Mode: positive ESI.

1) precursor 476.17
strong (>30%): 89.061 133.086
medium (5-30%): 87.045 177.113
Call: Fragments with one fitting formula: 89.061 C4H9O2+, 87.045 C4H7O2+. Observed at 22.1 min.

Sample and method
Species: Streptomyces coelicolor
Acquired on: Diones UltiMate 3000
Preparation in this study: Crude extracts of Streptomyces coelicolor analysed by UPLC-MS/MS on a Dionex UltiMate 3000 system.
Data set: Streptomyces data August 2019
MassIVE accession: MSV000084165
